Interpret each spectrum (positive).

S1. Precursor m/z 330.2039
86.096 | 86 = C5H12N+
102.056 | 35 = C4H8NO2+
116.070 | 93 = C5H10NO2+
120.082 | 47 = C8H10N+
129.103 | 63 = C6H13N2O+
136.076 | 40 = C8H10NO+
171.115 | 35 = C8H15N2O2+
175.120 | 49
187.145 | 75 = C9H19N2O2+
199.108 | 31 = C9H15N2O3+
199.180 | 32 = C11H23N2O+
201.126 | 57 = C9H17N2O3+
215.140 | 67 = C10H19N2O3+
219.140 | 32 = C14H19O2+
227.174 | 31 = C12H23N2O2+
229.157 | 56 = C11H21N2O3+
268.192 | 42
312.695 | 65
321.696 | 40
323.694 | 33
328.191 | 35
330.202 | 100 = precursor
Best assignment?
Best ion formula, uncertain: C15H28N3O5+. A better scan would help confirm this. Confidence 0.84. Eluted at 2.0 min.
Structure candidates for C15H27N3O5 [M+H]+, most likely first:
- 0.10 Thr-Ile-Pro, CCC(C)C(NC(=O)C(N)C(C)O)C(=O)N1CCCC1C(=O)O
- 0.09 Thr-Leu-Pro, CC(C)CC(NC(=O)C(N)C(C)O)C(=O)N1CCCC1C(=O)O
- 0.08 Ile-Thr-Pro, CCC(C)C(N)C(=O)NC(C(=O)N1CCCC1C(=O)O)C(C)O
- 0.06 Leu-Thr-Pro, CC(C)CC(N)C(=O)NC(C(=O)N1CCCC1C(=O)O)C(C)O
- 0.67 not listed

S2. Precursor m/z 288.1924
84.043 | 15 = C4H6NO+
84.082 | 18 = C5H10N+
86.096 | 77 = C5H12N+
117.078 | 11
120.080 | 17 = C8H10N+
129.067 | 11 = C5H9N2O2+
129.103 | 100 = C6H13N2O+
130.108 | 17
132.089 | 13
132.103 | 28 = C6H14NO2+
143.117 | 27 = C7H15N2O+
147.116 | 16 = C11H15+
156.084 | 18
157.097 | 66 = C7H13N2O2+
175.120 | 15
183.096 | 15
187.145 | 23 = C9H19N2O2+
189.125 | 22 = C8H17N2O3+ (loss of C5H9NO)
229.103 | 51
229.159 | 15
260.194 | 13
262.157 | 11
What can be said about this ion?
Likely formula C13H25N3O4 ([M+H]+, ion C13H26N3O4+). A better scan would help confirm this. Confidence 0.92. Eluted at 2.3 min.

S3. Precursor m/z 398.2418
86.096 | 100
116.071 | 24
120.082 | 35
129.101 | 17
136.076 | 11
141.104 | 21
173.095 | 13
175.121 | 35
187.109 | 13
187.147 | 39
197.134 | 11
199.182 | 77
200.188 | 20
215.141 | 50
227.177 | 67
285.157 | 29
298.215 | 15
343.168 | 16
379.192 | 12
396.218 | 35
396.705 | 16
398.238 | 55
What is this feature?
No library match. No confident formula. Low-mass fragments fit 116.071 C5H10NO2+, 86.096 C5H12N+. Eluted at 2.2 min.

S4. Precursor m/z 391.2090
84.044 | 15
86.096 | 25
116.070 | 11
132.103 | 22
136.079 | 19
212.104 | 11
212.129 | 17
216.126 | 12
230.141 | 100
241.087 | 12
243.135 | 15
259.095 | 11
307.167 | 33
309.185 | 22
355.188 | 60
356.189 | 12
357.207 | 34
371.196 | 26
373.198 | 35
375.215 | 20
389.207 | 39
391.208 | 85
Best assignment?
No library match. No confident formula. Losses from the precursor: H2O to 373.198, 2 H2O to 355.188. Low-mass fragments fit 116.070 C5H10NO2+, 86.096 C5H12N+. Eluted at 1.9 min.

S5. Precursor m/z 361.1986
84.044 | 18 = C4H6NO+
86.096 | 100 = C5H12N+
116.070 | 24 = C5H10NO2+
118.087 | 45 = C5H12NO2+
120.082 | 26 = C8H10N+
129.103 | 32 = C6H13N2O+
132.104 | 29 = C6H14NO2+
136.076 | 19 = C8H10NO+
143.121 | 21
183.115 | 33 = C9H15N2O2+
186.112 | 32 = C9H16NO3+
197.130 | 28 = C10H17N2O2+
201.125 | 41 = C9H17N2O3+
215.143 | 32 = C15H19O+
225.162 | 39 = C12H21N2O2+
232.120 | 63 = C10H18NO5+
243.136 | 25 = C11H19N2O4+
245.130 | 27 = C14H17N2O2+
246.138 | 37
342.203 | 36
359.224 | 42
361.199 | 91 = precursor
What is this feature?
Best ion formula, uncertain: C16H29N2O7+. A better scan would help confirm this. Confidence 0.69. Eluted at 2.2 min.

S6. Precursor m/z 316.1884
84.079 | 12 = C5H10N+
86.096 | 98 = C5H12N+
98.061 | 9 = C5H8NO+
104.054 | 13
116.071 | 100 = C5H10NO2+
120.082 | 15 = C8H10N+
129.102 | 23 = C6H13N2O+
136.077 | 10 = C8H10NO+
147.115 | 22 = C6H15N2O2+
171.151 | 31 = C9H19N2O+
173.130 | 58 = C8H17N2O2+
188.073 | 10 = C11H10NO2+
199.147 | 95 = C10H19N2O2+
199.183 | 10 = C11H23N2O+
200.151 | 11
201.124 | 39 = C9H17N2O3+
215.139 | 22 = C10H19N2O3+
216.142 | 8
227.180 | 22
260.197 | 9 = C12H26N3O3+ (loss of C2O2)
314.209 | 56
316.184 | 33
Which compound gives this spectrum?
Likely formula C14H25N3O5 ([M+H]+, ion C14H26N3O5+). Confidence 0.81. Eluted at 2.1 min.

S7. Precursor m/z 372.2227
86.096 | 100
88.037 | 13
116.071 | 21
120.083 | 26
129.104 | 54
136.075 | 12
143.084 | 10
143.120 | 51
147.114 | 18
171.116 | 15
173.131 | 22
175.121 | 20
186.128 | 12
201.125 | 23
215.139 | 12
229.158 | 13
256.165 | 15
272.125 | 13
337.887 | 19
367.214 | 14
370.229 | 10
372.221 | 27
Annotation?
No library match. No confident formula. Low-mass fragments fit 116.071 C5H10NO2+, 86.096 C5H12N+. Eluted at 2.3 min.

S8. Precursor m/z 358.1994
86.095 | 63 = C5H12N+
116.071 | 36 = C5H10NO2+
118.087 | 29 = C5H12NO2+
129.106 | 17
132.102 | 22 = C6H14NO2+
136.076 | 16 = C8H10NO+
182.130 | 25 = C9H16N3O+
183.116 | 29 = C9H15N2O2+
196.147 | 16
197.131 | 24 = C10H17N2O2+
199.110 | 17 = C9H15N2O3+
200.139 | 19 = C9H18N3O2+
201.124 | 16 = C9H17N2O3+
215.142 | 48 = C10H19N2O3+
225.161 | 18 = C12H21N2O2+
227.106 | 25
242.152 | 16 = C11H20N3O3+
243.134 | 34 = C11H19N2O4+
341.221 | 34
342.209 | 20
356.220 | 40
358.198 | 100 = precursor
Identity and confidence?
Likely formula C16H27N3O6 ([M+H]+, ion C16H28N3O6+). A better scan would help confirm this. Confidence 0.85. Eluted at 2.2 min.

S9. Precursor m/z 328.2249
84.044 | 5 = C4H6NO+
84.081 | 8 = C5H10N+
86.096 | 24 = C5H12N+
110.072 | 7 = C5H8N3+
114.091 | 11 = C6H12NO+
116.072 | 73 = C5H10NO2+
117.074 | 8
120.081 | 37 = C8H10N+
129.102 | 10 = C6H13N2O+
177.102 | 8 = C10H13N2O+
183.151 | 12 = C10H19N2O+
185.166 | 45 = C10H21N2O+
187.145 | 12 = C9H19N2O2+
196.134 | 31 = C11H18NO2+
211.145 | 14 = C11H19N2O2+
213.161 | 72 = C11H21N2O2+
214.124 | 6 = C14H16NO+
214.163 | 10
215.140 | 12 = C10H19N2O3+
229.157 | 22 = C11H21N2O3+ (loss of C5H9NO)
326.210 | 45
328.225 | 100 = precursor
What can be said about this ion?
[M+H]+ of C16H29N3O4; a weak lead is Ile-Val-Pro, CCC(C)C(N)C(=O)NC(C(=O)N1CCCC1C(=O)O)C(C)C or something close to it. Confidence 0.51. Eluted at 2.2 min.
Structure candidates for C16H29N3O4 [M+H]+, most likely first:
- 0.06 Leu-Val-Pro, CC(C)CC(N)C(=O)NC(C(=O)N1CCCC1C(=O)O)C(C)C
- 0.06 Ile-Val-Pro, CCC(C)C(N)C(=O)NC(C(=O)N1CCCC1C(=O)O)C(C)C
- 0.88 not listed

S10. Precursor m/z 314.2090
86.096 | 18 = C5H12N+
110.072 | 12 = C5H8N3+
116.071 | 18 = C5H10NO2+
120.080 | 5 = C8H10N+
129.103 | 6 = C6H13N2O+
130.088 | 5 = C6H12NO2+
136.078 | 6 = C8H10NO+
156.077 | 11 = C6H10N3O2+
157.099 | 6 = C7H13N2O2+
169.135 | 6 = C9H17N2O+
171.150 | 4 = C9H19N2O+
173.128 | 5 = C8H17N2O2+
185.094 | 7 = C8H13N2O3+
197.132 | 9
199.141 | 4
215.142 | 14 = C10H19N2O3+ (loss of C5H9NO)
229.156 | 11 = C11H21N2O3+ (loss of C4H7NO)
268.204 | 12 = C14H26N3O2+ (loss of CH2O2)
294.135 | 5
306.691 | 4
312.190 | 5
314.209 | 100 = precursor
Annotation?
Best ion formula, uncertain: C15H28N3O4+. Confidence 0.55. Eluted at 2.0 min.

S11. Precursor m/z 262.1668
86.096 | 41 = C5H12N+
102.056 | 8 = C4H8NO2+
116.014 | 6
116.070 | 45 = C5H10NO2+
120.082 | 100 = C8H10N+
121.096 | 7
129.101 | 15
130.051 | 8 = C5H8NO3+
130.086 | 10 = C6H12NO2+
132.102 | 23 = C6H14NO2+
143.118 | 13
158.100 | 6
163.115 | 6
166.089 | 7 = C9H12NO2+ (loss of C3H12O3)
173.129 | 8
184.135 | 43 = C10H18NO2+ (loss of C2H6O3)
202.146 | 7 = C10H20NO3+ (loss of C2H4O2)
207.098 | 7
209.118 | 10 = C12H17O3+ (loss of 2 H2O + NH3)
216.112 | 7
226.147 | 19 = C12H20NO3+ (loss of 2 H2O)
262.164 | 79 = precursor
Best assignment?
Likely formula C12H23NO5 ([M+H]+, ion C12H24NO5+). A better scan would help confirm this. Confidence 0.90. Eluted at 2.2 min.

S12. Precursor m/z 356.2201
84.081 | 3 = C5H10N+
86.096 | 11 = C5H12N+
110.072 | 10 = C5H8N3+
116.071 | 7 = C5H10NO2+
120.082 | 4 = C8H10N+
129.104 | 5 = C6H13N2O+
132.101 | 4 = C6H14NO2+
136.077 | 3 = C8H10NO+
156.079 | 11
183.116 | 3 = C14H15+
187.111 | 3
197.131 | 3 = C10H17N2O2+
199.109 | 3 = C9H15N2O3+
201.125 | 6 = C9H17N2O3+
215.142 | 3
227.106 | 3
229.157 | 3 = C11H21N2O3+
243.136 | 5 = C11H19N2O4+
310.217 | 14 = C16H28N3O3+ (loss of CH2O2)
312.228 | 3 = C16H30N3O3+ (loss of CO2)
341.220 | 5
356.219 | 100 = precursor
Annotation?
Best ion formula, uncertain: C17H30N3O5+. A better scan would help confirm this. Confidence 0.71. Eluted at 2.1 min.

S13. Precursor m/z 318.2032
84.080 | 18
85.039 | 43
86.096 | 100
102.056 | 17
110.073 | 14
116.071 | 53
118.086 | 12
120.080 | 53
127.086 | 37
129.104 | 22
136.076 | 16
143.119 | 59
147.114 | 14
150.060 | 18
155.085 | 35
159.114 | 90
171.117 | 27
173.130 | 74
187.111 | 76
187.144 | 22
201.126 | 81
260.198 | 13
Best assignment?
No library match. Ranked ion formulas (unconfirmed): C14H28N3O5+ 0.85. The first would be C14H27N3O5 as [M+H]+. Under C14H28N3O5+: main product ions: 260.198 C12H26N3O3+, 201.126 C9H17N2O3+, 187.144 C9H19N2O2+, 173.130 C8H17N2O2+, 171.117 C13H15+, 159.114 C7H15N2O2+, 155.085 C12H11+, 147.114 C6H15N2O2+, 143.119 C7H15N2O+, 136.076 C8H10NO+, 129.104 C6H13N2O+, 127.086 C6H11N2O+, 120.080 C8H10N+, 118.086 C5H12NO2+, 116.071 C5H10NO2+, 102.056 C4H8NO2+, 86.096 C5H12N+, 85.039 C3H5N2O+, 84.080 C5H10N+. Eluted at 2.3 min.

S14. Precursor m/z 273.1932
84.079 | 27
86.096 | 69 = C5H12N+
114.086 | 12
120.082 | 57 = C8H10N+
129.103 | 15 = C6H13N2O+
132.103 | 12 = C6H14NO2+
147.114 | 12 = C6H15N2O2+
157.112 | 17
157.132 | 14
158.094 | 16 = C6H12N3O2+
168.139 | 23 = C10H18NO+
185.135 | 17
194.141 | 30
214.146 | 40 = C11H20NO3+ (loss of CH5N3)
215.150 | 24 = C9H19N4O2+ (loss of C3H6O)
225.110 | 12
229.148 | 15
233.147 | 13
257.085 | 20
260.205 | 13
267.204 | 13
273.194 | 100 = precursor
Best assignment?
Likely formula C12H24N4O3 ([M+H]+, ion C12H25N4O3+). Class: Carboxylic acids and derivatives. A better scan would help confirm this. Confidence 0.91. Eluted at 2.3 min.
Structure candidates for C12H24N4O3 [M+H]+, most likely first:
- 0.11 CCC(C)C(NC(=O)CCCCNC(=N)N)C(=O)O (in silico)
- 0.07 CC(C)CC(NC(=O)CCCCNC(=N)N)C(=O)O (in silico)
- 0.82 not listed

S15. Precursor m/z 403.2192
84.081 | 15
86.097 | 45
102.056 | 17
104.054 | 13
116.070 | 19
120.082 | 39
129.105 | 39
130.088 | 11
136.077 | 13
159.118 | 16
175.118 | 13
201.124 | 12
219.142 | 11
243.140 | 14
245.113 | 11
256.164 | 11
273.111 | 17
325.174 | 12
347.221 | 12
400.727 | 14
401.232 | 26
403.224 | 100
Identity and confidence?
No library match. No confident formula. Losses from the precursor: C6H6 to 325.174. Low-mass fragments fit 129.105 C6H13N2O+, 116.070 C5H10NO2+, 102.056 C4H8NO2+, 86.097 C5H12N+, 84.081 C5H10N+. Eluted at 2.3 min.

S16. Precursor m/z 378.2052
86.097 | 21 = C5H12N+
100.079 | 10
116.071 | 59 = C5H10NO2+
120.082 | 33 = C8H10N+
129.103 | 14 = C6H13N2O+
136.077 | 100 = C8H10NO+
147.117 | 8 = C11H15+
175.117 | 8
181.099 | 9 = C9H13N2O2+
187.145 | 9 = C9H19N2O2+
217.136 | 9 = C13H17N2O+
231.098 | 10 = C9H15N2O5+
235.147 | 14
237.126 | 11 = C12H17N2O3+
246.108 | 10 = C9H16N3O5+
258.123 | 8 = C14H16N3O2+
263.141 | 73 = C14H19N2O3+
279.138 | 30
280.138 | 9 = C18H18NO2+ (loss of CH10N2O3)
376.200 | 9
376.223 | 15
378.205 | 99 = precursor
What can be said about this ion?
[M+H]+ of C19H27N3O5; a weak lead is Tyr-Val-Pro, CC(C)C(NC(=O)C(N)Cc1ccc(O)cc1)C(=O)N1CCCC1C(=O)O or something close to it. Class: Carboxylic acids and derivatives. Confidence 0.51. Eluted at 2.1 min.
Structure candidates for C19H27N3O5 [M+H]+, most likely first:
- 0.11 Tyr-Val-Pro, CC(C)C(NC(=O)C(N)Cc1ccc(O)cc1)C(=O)N1CCCC1C(=O)O
- 0.08 Val-Tyr-Pro, CC(C)C(N)C(=O)NC(Cc1ccc(O)cc1)C(=O)N1CCCC1C(=O)O
- 0.81 not listed

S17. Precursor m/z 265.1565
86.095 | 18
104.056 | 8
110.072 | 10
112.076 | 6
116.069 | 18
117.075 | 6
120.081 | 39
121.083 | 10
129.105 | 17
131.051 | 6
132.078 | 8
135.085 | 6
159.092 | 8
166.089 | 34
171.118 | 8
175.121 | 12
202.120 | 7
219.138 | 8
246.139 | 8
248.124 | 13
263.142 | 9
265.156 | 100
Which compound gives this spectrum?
The ion is C14H21N2O3+. A better scan would help confirm this. Eluted at 2.2 min.

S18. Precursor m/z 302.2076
84.080 | 15 = C5H10N+
86.096 | 100 = C5H12N+
110.071 | 14 = C5H8N3+
116.072 | 38 = C5H10NO2+
120.084 | 10
129.101 | 20 = C6H13N2O+
130.067 | 10 = C9H8N+
132.101 | 9 = C6H14NO2+
143.119 | 39 = C7H15N2O+
147.114 | 19 = C6H15N2O2+
157.134 | 39 = C8H17N2O+
171.082 | 8
171.115 | 43 = C8H15N2O2+
172.116 | 9
173.094 | 10 = C7H13N2O3+
175.123 | 10 = C11H15N2+
185.130 | 51 = C9H17N2O2+
201.126 | 13 = C9H17N2O3+
255.149 | 8
288.202 | 11
300.194 | 11
302.209 | 13 = precursor
Best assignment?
Likely formula C14H27N3O4 ([M+H]+, ion C14H28N3O4+). A better scan would help confirm this. Confidence 0.83. Eluted at 2.2 min.

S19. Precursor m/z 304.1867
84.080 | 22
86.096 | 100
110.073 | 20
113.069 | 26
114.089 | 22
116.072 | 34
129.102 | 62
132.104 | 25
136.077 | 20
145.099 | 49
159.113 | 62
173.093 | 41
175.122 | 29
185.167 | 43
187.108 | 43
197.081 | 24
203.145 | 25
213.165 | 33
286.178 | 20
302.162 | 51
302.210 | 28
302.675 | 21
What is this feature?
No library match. Ranked ion formulas (unconfirmed): C13H26N3O5+ 0.78. The first would be C13H25N3O5 as [M+H]+. Under C13H26N3O5+: fragment formulas: 286.178 C13H24N3O4+, 197.081 C10H13O4+, 187.108 C8H15N2O3+, 185.167 C10H21N2O+, 173.093 C7H13N2O3+, 159.113 C7H15N2O2+, 145.099 C6H13N2O2+, 136.077 C8H10NO+, 132.104 C6H14NO2+, 129.102 C6H13N2O+, 116.072 C5H10NO2+, 110.073 C5H8N3+, 86.096 C5H12N+, 84.080 C5H10N+. Losses from the precursor: H2O to 286.178. Eluted at 1.9 min.

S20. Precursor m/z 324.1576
86.096 | 58 = C5H12N+
110.070 | 17 = C5H8N3+
120.081 | 74 = C8H10N+
129.103 | 23 = C6H13N2O+
131.083 | 26 = C5H11N2O2+
147.114 | 18 = C6H15N2O2+
159.078 | 66 = C6H11N2O3+
166.088 | 100 = C9H12NO2+
175.123 | 17 = C11H15N2+
211.146 | 12 = C11H19N2O2+
213.128 | 12
233.038 | 18
246.044 | 12
253.122 | 55
261.033 | 20
279.996 | 18
288.204 | 13
306.145 | 13 = C15H20N3O4+ (loss of H2O)
308.030 | 14
316.678 | 17
322.190 | 15
324.161 | 32 = precursor
What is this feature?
Likely Ala-Ser-Phe, CC(N)C(=O)NC(CO)C(=O)NC(Cc1ccccc1)C(=O)O or a close isomer (C15H21N3O5, [M+H]+). Confidence 0.71. Eluted at 2.0 min.
Structure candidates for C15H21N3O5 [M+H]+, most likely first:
- 0.71 Ala-Ser-Phe, CC(N)C(=O)NC(CO)C(=O)NC(Cc1ccccc1)C(=O)O
- 0.29 not listed

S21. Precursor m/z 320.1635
86.097 | 100 = C5H12N+
116.071 | 64 = C5H10NO2+
120.080 | 97 = C8H10N+
129.102 | 38 = C6H13N2O+
132.105 | 21
143.119 | 20 = C7H15N2O+
155.085 | 45 = C12H11+
171.117 | 26 = C13H15+
175.072 | 23 = C6H11N2O4+
175.121 | 20
177.104 | 44 = C10H13N2O+
201.123 | 30 = C9H17N2O3+
205.098 | 23 = C11H13N2O2+
219.133 | 22
229.158 | 37
263.140 | 19 = C14H19N2O3+ (loss of C2H3NO)
279.185 | 20
304.178 | 18
309.706 | 20
318.158 | 27
318.217 | 17
320.162 | 94 = precursor
What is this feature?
Likely formula C16H21N3O4 ([M+H]+, ion C16H22N3O4+). A better scan would help confirm this. Confidence 0.75. Eluted at 2.3 min.
Structure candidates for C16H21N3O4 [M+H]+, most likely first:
- 0.07 Gly-Phe-Pro, NCC(=O)NC(Cc1ccccc1)C(=O)N1CCCC1C(=O)O
- 0.07 Gly-Pro-Phe, NCC(=O)N1CCCC1C(=O)NC(Cc1ccccc1)C(=O)O
- 0.86 not listed

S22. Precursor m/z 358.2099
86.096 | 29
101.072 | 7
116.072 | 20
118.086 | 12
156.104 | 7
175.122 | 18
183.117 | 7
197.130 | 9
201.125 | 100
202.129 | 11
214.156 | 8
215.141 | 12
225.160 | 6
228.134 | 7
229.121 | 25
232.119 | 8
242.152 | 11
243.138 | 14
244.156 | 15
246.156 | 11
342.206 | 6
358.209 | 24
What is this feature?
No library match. No confident formula. Low-mass fragments fit 118.086 C5H12NO2+, 116.072 C5H10NO2+, 101.072 C4H9N2O+, 86.096 C5H12N+. Eluted at 2.3 min.

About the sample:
Source: Mus musculus
Mass spectrometer: maXis
Preparation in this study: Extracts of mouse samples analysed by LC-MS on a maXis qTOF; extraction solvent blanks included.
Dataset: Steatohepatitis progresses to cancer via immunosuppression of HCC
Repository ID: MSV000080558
